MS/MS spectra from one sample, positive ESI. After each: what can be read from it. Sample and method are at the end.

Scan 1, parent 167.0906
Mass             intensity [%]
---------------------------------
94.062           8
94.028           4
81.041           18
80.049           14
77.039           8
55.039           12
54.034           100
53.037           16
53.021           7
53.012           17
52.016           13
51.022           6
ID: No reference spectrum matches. Formula: undetermined. By mass alone: 54.034 C3H4N+, 53.012 C2HN2+. Observed at 0.4 min.

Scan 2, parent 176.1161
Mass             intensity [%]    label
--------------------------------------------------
132.055          14               C7H6N3+
119.054          10
118.037          12
106.050          20
105.044          42               C6H5N2+
89.027           13
79.040           23
78.032           10
69.044           20               C3H5N2+
68.980           12
66.044           12
65.038           10               C5H5+
65.027           16
64.018           25               C4H2N+
62.014           14
54.033           15
53.037           13               C4H5+
53.027           15
52.030           100
52.018           36               C3H2N+
51.020           21
50.016           10
ID: Likely formula C10H13N3 ([M+H]+, ion C10H14N3+). This scan alone may not settle the call. Observed at 0.8 min.

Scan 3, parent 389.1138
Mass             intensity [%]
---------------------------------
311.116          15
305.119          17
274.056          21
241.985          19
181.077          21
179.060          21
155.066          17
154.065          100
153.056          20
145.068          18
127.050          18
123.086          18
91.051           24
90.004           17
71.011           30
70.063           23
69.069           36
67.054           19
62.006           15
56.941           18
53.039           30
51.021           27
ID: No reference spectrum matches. Formula: undetermined. By mass alone: 69.069 C5H9+, 67.054 C5H7+, 53.039 C4H5+. Observed at 1.6 min.

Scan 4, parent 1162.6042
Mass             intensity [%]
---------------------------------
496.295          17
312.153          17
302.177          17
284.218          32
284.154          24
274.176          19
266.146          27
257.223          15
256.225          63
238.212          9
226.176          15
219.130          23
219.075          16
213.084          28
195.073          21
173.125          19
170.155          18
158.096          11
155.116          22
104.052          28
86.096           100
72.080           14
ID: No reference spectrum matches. Formula: undetermined. By mass alone: 158.096 C11H12N+, 86.096 C5H12N+, 72.080 C4H10N+. Often a marker: 86.096 (leucine or isoleucine immonium); isomers are possible. Observed at 2.5 min.

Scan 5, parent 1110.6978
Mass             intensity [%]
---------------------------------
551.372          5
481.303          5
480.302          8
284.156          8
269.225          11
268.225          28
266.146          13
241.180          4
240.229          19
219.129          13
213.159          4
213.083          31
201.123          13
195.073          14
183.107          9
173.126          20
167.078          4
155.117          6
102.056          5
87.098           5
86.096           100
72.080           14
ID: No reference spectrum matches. Formula: undetermined. By mass alone: 102.056 C4H8NO2+, 86.096 C5H12N+, 72.080 C4H10N+. Often a marker: 86.096 (leucine or isoleucine immonium); isomers are possible. Observed at 2.8 min.

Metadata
Organism or sample type: Antarctic bacteria
Mass spectrometer: Agilent QTOF
Preparation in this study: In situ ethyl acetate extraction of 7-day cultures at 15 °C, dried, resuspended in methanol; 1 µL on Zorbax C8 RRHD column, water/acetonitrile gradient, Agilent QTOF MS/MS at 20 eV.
Medium: M2
Project: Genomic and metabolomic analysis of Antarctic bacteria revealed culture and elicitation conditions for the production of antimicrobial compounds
Tags: Metabolome, Antarctic, Bacteria
MassIVE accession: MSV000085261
